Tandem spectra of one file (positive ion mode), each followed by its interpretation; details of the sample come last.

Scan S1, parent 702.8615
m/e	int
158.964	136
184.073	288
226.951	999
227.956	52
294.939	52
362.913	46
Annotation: Reads as salt cluster ion (C7H14O21P2Na9+). This scan alone may not settle the call. Observed at 10.9 min.

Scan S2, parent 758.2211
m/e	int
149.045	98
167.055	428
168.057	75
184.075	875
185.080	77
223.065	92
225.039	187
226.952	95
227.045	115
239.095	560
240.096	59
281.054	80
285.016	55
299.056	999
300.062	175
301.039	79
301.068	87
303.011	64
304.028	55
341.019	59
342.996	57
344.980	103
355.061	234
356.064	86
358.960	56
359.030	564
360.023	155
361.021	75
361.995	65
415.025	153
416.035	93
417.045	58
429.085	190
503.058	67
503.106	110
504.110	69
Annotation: Likely siloxane background ion. Observed at 11.1 min.

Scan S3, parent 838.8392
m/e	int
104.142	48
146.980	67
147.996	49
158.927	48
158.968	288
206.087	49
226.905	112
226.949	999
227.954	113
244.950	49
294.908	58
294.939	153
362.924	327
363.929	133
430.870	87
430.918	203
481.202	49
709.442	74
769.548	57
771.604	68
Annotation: Reads as salt cluster ion (C12H8O20F6Na11+). Observed at 11.3 min.

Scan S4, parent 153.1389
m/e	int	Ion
111.078	55
125.107	114	C7H13N2+ (loss of C2H4)
153.140	999	precursor
Annotation: Tentative composition C9H17N2+. Observed at 11.9 min.

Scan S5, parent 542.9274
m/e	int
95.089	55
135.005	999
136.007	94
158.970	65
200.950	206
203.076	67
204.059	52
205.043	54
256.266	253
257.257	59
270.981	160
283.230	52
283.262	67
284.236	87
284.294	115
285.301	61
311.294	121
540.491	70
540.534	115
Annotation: Likely inorganic or metal-containing ion. This scan alone may not settle the call. Observed at 11.3 min.

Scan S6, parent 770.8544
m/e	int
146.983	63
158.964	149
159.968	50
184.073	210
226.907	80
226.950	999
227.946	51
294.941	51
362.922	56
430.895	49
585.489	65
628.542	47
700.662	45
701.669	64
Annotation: Reads as salt cluster ion (C11H7O18F6Na10+). This scan alone may not settle the call. Observed at 11.7 min.

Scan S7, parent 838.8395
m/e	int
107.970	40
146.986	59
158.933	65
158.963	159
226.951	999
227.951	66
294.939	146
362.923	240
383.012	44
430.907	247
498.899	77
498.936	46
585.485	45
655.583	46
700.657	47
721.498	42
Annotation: Reads as salt cluster ion (C12H8O20F6Na11+). Observed at 11.9 min.

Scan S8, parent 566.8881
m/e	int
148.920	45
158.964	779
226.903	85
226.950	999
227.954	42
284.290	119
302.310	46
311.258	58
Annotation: Reads as salt cluster ion (C8O8F12Na5+). Observed at 11.6 min.

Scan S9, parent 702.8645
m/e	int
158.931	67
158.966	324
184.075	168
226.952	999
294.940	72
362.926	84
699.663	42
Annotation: Reads as salt cluster ion (C10O10F15Na6+). Observed at 11.4 min.

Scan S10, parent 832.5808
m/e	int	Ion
146.946	42
146.982	999	C2H5NaO4P+
164.993	77
184.072	296
200.952	66
207.997	108	C3H8NNaO6P+
216.923	66
226.949	127
267.273	41
336.921	59
341.305	110	C21H41O3+
342.302	50	C20H40NO3+
489.225	44
627.523	201
628.539	106
647.448	45
647.499	80
648.511	55
649.420	93
649.517	671
650.418	52
650.511	331
651.521	68
709.465	41
773.510	472	C43H75NaO8P+ (loss of C3H9N)
774.503	222	C42H74NNaO8P+ (loss of C4H10)
775.504	70
830.535	41
832.587	452	precursor
Annotation: Tentative composition C46H84NNaO8P+. This scan alone may not settle the call. Observed at 12.2 min.

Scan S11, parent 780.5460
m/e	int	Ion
146.982	263	C2H5NaO4P+
184.073	999
575.501	54
597.480	170
598.486	58
721.480	86	C39H71NaO8P+ (loss of C3H9N)
780.553	105	precursor
Annotation: Tentative composition C42H80NNaO8P+. Observed at 12.2 min.

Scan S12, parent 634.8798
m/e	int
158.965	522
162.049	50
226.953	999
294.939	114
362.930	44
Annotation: Likely inorganic or metal-containing ion. Observed at 11.4 min.

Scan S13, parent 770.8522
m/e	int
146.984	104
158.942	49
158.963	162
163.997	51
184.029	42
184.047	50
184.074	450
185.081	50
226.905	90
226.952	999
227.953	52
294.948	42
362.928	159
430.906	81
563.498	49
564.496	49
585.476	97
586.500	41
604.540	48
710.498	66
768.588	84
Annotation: Reads as salt cluster ion (C11H7O18F6Na10+). This scan alone may not settle the call. Observed at 11.0 min.

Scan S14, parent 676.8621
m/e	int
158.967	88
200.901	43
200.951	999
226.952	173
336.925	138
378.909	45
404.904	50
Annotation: Likely inorganic or metal-containing ion. Observed at 12.3 min.

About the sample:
Source given for the study: animalia
Instrument: maXis
Preparation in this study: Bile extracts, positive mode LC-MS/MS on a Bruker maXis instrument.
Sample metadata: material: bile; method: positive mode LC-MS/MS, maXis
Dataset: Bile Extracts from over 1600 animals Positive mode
